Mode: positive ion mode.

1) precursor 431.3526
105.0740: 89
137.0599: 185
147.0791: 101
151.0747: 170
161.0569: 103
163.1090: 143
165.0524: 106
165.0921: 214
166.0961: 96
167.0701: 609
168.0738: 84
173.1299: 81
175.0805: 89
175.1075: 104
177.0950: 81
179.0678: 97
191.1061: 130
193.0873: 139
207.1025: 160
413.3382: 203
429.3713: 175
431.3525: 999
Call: The ion is C28H47O3+. A better scan would help confirm this. RT = 746 s

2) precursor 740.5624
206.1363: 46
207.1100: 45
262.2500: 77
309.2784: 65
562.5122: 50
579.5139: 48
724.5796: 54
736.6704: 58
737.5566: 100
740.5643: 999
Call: Ion formula probably C42H78NO9+. A better scan would help confirm this. RT = 735 s

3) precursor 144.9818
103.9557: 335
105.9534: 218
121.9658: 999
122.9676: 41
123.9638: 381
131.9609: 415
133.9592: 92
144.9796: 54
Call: Reads as inorganic or metal-containing ion. (p = 0.80). RT = 767 s

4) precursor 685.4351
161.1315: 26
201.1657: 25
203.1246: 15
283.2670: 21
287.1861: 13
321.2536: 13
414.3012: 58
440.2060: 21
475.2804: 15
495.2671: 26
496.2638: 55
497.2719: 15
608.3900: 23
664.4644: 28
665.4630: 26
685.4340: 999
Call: Ion formula probably C42H63NaO4P+. Another ion of the same compound would help confirm this. RT = 743 s

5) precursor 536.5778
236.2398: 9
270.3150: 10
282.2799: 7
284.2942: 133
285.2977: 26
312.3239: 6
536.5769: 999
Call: Tentatively N-octadecyloctadecanamide, CCCCCCCCCCCCCCCCCCNC(=O)CCCCCCCCCCCCCCCCC or a related isomer (C36H73NO, [M+H]+). (p = 0.67). RT = 728 s.
Peak formulas, by exact mass: 536.5769 = precursor | 312.3239 = C20H42NO+ | 284.2942 = C18H38NO+ | 282.2799 = C18H36NO+ | 270.3150 = C18H40N+
Chance of each structure for C36H73NO [M+H]+: N-octadecyloctadecanamide, CCCCCCCCCCCCCCCCCCNC(=O)CCCCCCCCCCCCCCCCC 0.67 | 16-methyl-N-(16-methylheptadecyl)heptadecanamide, CC(C)CCCCCCCCCCCCCCCNC(=O)CCCCCCCCCCCCCCC(C)C 0.04 | something else 0.29

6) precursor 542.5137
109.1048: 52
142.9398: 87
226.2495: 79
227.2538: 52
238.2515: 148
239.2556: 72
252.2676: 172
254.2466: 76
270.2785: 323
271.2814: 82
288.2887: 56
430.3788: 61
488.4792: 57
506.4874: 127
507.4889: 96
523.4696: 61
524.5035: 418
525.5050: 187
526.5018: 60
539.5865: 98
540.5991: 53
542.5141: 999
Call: The ion is C33H68NO4+. A better scan would help confirm this. RT = 739 s

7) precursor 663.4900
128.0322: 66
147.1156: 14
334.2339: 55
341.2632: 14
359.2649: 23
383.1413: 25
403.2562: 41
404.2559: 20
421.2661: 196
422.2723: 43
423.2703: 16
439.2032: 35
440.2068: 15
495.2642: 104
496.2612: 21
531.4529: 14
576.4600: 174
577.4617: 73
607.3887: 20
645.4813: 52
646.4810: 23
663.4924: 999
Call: Tentatively Topostin D (D640), CCCCCCCCCCCCCC(CC(=O)NCC(=O)NC(CO)C(=O)O)OC(=O)CCCCCCCCCCCC(C)C or a related isomer (C36H68N2O7, [M+Na]+). (p = 0.51). RT = 747 s.
Peak formulas, by exact mass: 663.4924 = precursor | 645.4813 = C36H66N2NaO6+ (loss of H2O) | 531.4529 = C33H59N2O3+ (loss of C3H9NaO4) | 421.2661 = C21H38N2NaO5+ | 403.2562 = C21H36N2NaO4+ | 359.2649 = C20H36N2NaO2+ | 341.2632 = C18H38NaO4+ | 334.2339 = C18H33NNaO3+ | 147.1156 = C11H15+ | 128.0322 = C3H7NNaO3+
Chance of each structure for C36H68N2O7 [M+Na]+: CC(C)CCCCCCCCCCCC(=O)OC(CCCCCCCCCCC(C)C)CC(=O)NCC(=O)NC(CO)C(=O)O 0.30 | Topostin D (D640), CCCCCCCCCCCCCC(CC(=O)NCC(=O)NC(CO)C(=O)O)OC(=O)CCCCCCCCCCCC(C)C 0.06 | NAGlySer 15:0/16:0, CCCCCCCCCCCCCCC(=O)OC(CCCCCCCC)CCCCCCC(=O)NCC(=O)NC(CO)C(=O)O 0.03 | something else 0.61

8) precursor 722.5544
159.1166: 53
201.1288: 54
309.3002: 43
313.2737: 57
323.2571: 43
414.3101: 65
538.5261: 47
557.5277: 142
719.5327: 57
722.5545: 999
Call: Ion formula probably C40H77NNaO8+. A better scan would help confirm this. (p = 0.70). RT = 732 s.
Peak formulas, by exact mass: 722.5545 = precursor | 323.2571 = C20H35O3+ | 313.2737 = C19H37O3+ | 159.1166 = C12H15+

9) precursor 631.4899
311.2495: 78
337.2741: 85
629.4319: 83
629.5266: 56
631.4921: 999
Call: Ion formula probably C37H68NaO6+. Another ion of the same compound would help confirm this. RT = 745 s

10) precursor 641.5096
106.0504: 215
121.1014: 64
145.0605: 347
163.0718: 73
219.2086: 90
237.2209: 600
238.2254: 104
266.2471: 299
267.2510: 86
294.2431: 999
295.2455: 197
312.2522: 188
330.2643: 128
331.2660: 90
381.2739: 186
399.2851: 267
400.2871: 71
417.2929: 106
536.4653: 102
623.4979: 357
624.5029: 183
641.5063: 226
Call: Ion C36H69N2O7+, likely [M+H]+ of C36H68N2O7; structure open. Likely class: Carboxylic acids and derivatives. (p = 0.99). RT = 748 s.
Peak formulas, by exact mass: 641.5063 = precursor | 624.5029 = C36H68N2O6+• | 623.4979 = C36H67N2O6+ (loss of H2O) | 536.4653 = C33H62NO4+ (loss of C3H7NO3) | 417.2929 = C21H41N2O6+ | 399.2851 = C21H39N2O5+ | 381.2739 = C21H37N2O4+ | 330.2643 = C18H36NO4+ | 312.2522 = C18H34NO3+ | 294.2431 = C18H32NO2+ | 266.2471 = C17H32NO+ | 237.2209 = C16H29O+ | 163.0718 = C5H11N2O4+ | 145.0605 = C5H9N2O3+ | 121.1014 = C9H13+ | 106.0504 = C3H8NO3+
Chance of each structure for C36H68N2O7 [M+H]+: Topostin D (D640), CCCCCCCCCCCCCC(CC(=O)NCC(=O)NC(CO)C(=O)O)OC(=O)CCCCCCCCCCCC(C)C 0.14 | CC(C)CCCCCCCCCCCC(=O)OC(CCCCCCCCCCC(C)C)CC(=O)NCC(=O)NC(CO)C(=O)O 0.14 | NAGlySer 15:0/16:0, CCCCCCCCCCCCCCC(=O)OC(CCCCCCCC)CCCCCCC(=O)NCC(=O)NC(CO)C(=O)O 0.04 | something else 0.68

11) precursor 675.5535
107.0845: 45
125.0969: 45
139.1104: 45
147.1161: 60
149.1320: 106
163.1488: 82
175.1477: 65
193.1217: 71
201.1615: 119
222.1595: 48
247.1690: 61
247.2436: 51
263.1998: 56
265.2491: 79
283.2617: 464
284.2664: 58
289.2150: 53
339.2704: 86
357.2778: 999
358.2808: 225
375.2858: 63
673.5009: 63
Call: Ion C42H75O6+, likely [M+H]+ of C42H74O6; structure open. Likely class: Steroids and steroid derivatives. (p = 0.86). RT = 725 s.
Peak formulas, by exact mass: 357.2778 = C24H37O2+ | 289.2150 = C19H29O2+ | 283.2617 = C18H35O2+ | 263.1998 = C17H27O2+ | 247.1690 = C16H23O2+ | 193.1217 = C12H17O2+ | 175.1477 = C13H19+ | 163.1488 = C12H19+ | 149.1320 = C11H17+ | 147.1161 = C11H15+ | 139.1104 = C9H15O+ | 107.0845 = C8H11+
Chance of each structure for C42H74O6 [M+H]+: CCCCCCC(O)CCCCCCCCCCC(=O)OC1CCC2(C)C(CCC3C2CC(O)C2(C)C(C(C)CCC(=O)O)CCC32)C1 (in silico) 0.08 | CCCCCCC(O)CCCCCCCCCCC(=O)OC1CCC2(C)C(C1)CC(O)C1C2CCC2(C)C(C(C)CCC(=O)O)CCC12 (in silico) 0.06 | something else 0.86

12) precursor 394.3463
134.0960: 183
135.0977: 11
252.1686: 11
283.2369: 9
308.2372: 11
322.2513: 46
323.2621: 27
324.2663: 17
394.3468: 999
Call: [M+H]+ of C28H43N; best candidate, uncertain: DODPA, CC(C)(C)CC(C)(C)c1ccc(Nc2ccc(C(C)(C)CC(C)(C)C)cc2)cc1. Likely class: Benzene and substituted derivatives. (p = 0.70). RT = 725 s.
Peak formulas, by exact mass: 394.3468 = precursor | 324.2663 = C23H34N+ (loss of C5H10) | 322.2513 = C23H32N+ (loss of C5H12) | 308.2372 = C22H30N+ (loss of C6H14) | 134.0960 = C9H12N+
Chance of each structure for C28H43N [M+H]+: DODPA, CC(C)(C)CC(C)(C)c1ccc(Nc2ccc(C(C)(C)CC(C)(C)C)cc2)cc1 0.70 | CCCCCC(C)(C)c1ccc(Nc2ccc(C(C)(C)CCCCC)cc2)cc1 0.12 | CCC(C)(C)C(C)(C)c1ccc(Nc2ccc(C(C)(C)C(C)(C)CC)cc2)cc1 0.04 | something else 0.14

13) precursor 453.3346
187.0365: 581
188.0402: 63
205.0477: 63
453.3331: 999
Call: Ion formula probably C28H46NaO3+. (p = 0.58). RT = 746 s.
Peak formulas, by exact mass: 453.3331 = precursor | 187.0365 = C9H8NaO3+
Chance of each structure for C28H46O3 [M+Na]+: Cc1c(O)cc2c(c1C=O)OC(C)(CCCC(C)CCCC(C)CCCC(C)C)CC2 0.11 | Cc1cc(O)c(C=O)c2c1OC(C)(CCCC(C)CCCC(C)CCCC(C)C)CC2 0.10 | CC(=O)c1c(O)ccc2c1OC(C)(CCCC(C)CCCC(C)CCCC(C)C)CC2 0.06 | CC(=O)c1cc2c(cc1O)OC(C)(CCCC(C)CCCC(C)CCCC(C)C)CC2 0.04 | something else 0.69

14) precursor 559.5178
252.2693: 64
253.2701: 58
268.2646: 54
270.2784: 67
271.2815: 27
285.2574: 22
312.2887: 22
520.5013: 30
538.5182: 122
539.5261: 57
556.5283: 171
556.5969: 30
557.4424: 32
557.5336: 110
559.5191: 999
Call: Reads as inorganic or metal-containing ion. (p = 0.80). RT = 762 s

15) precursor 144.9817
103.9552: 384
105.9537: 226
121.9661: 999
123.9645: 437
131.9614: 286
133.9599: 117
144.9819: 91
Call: Reads as inorganic or metal-containing ion. (p = 0.80). RT = 735 s

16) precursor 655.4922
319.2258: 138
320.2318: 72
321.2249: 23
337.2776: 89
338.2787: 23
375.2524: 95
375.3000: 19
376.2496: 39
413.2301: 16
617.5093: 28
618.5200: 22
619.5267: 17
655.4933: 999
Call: Ion C39H68NaO6+, likely [M+Na]+ of C39H68O6; structure open. (p = 0.75). RT = 759 s.
Peak formulas, by exact mass: 655.4933 = precursor | 413.2301 = C23H34NaO5+ | 375.2524 = C23H35O4+ | 321.2249 = C16H33O6+ | 319.2258 = C20H31O3+

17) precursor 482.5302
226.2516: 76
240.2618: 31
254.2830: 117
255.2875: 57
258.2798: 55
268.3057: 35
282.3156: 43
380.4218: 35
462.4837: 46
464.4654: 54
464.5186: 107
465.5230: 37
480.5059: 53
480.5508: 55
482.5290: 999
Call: Ion C32H68NO+, likely [M+H]+ of C32H67NO; structure open. (p = 0.82). RT = 773 s.
Peak formulas, by exact mass: 482.5290 = precursor | 464.5186 = C32H66N+ (loss of H2O) | 380.4218 = C26H54N+ (loss of C6H14O) | 282.3156 = C19H40N+ | 258.2798 = C16H36NO+ | 254.2830 = C17H36N+ | 226.2516 = C15H32N+
Chance of each structure for C32H67NO [M+H]+: N-hexadecylhexadecan-1-amine oxide, CCCCCCCCCCCCCCCC[NH+]([O-])CCCCCCCCCCCCCCCC 0.26 | CCCCCCCCCCCCCCCCCC[NH+]([O-])CCCCCCCCCCCCCC (in silico) 0.05 | something else 0.69

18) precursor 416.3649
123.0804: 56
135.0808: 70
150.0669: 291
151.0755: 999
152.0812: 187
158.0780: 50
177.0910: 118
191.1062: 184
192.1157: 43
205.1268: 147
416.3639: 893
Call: Small ions: 135.0808 C9H11O+, 123.0804 C8H11O+. Tentative formulas, best first: C24H51NO2P+ 0.09. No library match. RT = 762 s

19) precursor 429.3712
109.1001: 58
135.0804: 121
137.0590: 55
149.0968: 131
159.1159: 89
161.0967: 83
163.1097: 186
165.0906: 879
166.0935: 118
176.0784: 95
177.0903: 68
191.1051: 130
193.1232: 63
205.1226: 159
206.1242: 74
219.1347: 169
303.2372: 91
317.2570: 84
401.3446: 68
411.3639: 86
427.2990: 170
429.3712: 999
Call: The ion is C29H49O2+. Likely class: Prenol lipids. A better scan would help confirm this. (p = 0.94). RT = 735 s.
Peak formulas, by exact mass: 429.3712 = precursor | 205.1226 = C13H17O2+ | 191.1051 = C12H15O2+ | 177.0903 = C11H13O2+ | 165.0906 = C10H13O2+ | 161.0967 = C11H13O+ | 159.1159 = C12H15+ | 137.0590 = C8H9O2+ | 135.0804 = C9H11O+ | 109.1001 = C8H13+
Chance of each structure for C29H48O2 [M+H]+: C=C(C)CCCC(C)CCCC(C)CCCC1(C)CCc2c(C)c(O)c(C)c(C)c2O1 0.30 | C=C(C)C(CCC(C)CCCC(C)C)CCC1(C)CCc2c(C)c(O)c(C)c(C)c2O1 0.03 | something else 0.67

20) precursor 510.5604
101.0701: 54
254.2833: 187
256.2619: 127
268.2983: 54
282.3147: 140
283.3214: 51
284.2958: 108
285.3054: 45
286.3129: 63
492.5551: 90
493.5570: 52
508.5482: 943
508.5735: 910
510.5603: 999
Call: The ion is C34H72NO+. A better scan would help confirm this. RT = 750 s

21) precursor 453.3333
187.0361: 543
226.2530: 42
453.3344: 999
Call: The ion is C28H46NaO3+. Another ion of the same compound would help confirm this. (p = 0.93). RT = 745 s.
Peak formulas, by exact mass: 453.3344 = precursor | 187.0361 = C9H8NaO3+

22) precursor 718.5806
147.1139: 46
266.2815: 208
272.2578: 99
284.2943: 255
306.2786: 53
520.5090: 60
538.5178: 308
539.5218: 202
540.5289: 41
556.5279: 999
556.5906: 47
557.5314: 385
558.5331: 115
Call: A weak lead: HexCer 34:0;O3, C40H79NO9, [M+H]+. (p = 0.56). RT = 735 s.
Peak formulas, by exact mass: 556.5279 = C34H70NO4+ (loss of C6H10O5) | 538.5178 = C34H68NO3+ (loss of C6H12O6) | 520.5090 = C34H66NO2+ (loss of C6H14O7) | 306.2786 = C20H36NO+ | 284.2943 = C18H38NO+ | 272.2578 = C16H34NO2+

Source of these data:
Source: Homo sapiens
Instrument: maXis
Study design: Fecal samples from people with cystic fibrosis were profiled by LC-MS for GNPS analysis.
Material: feces
Clinical group: cystic fibrosis
Study: CF Fecal study
Accession: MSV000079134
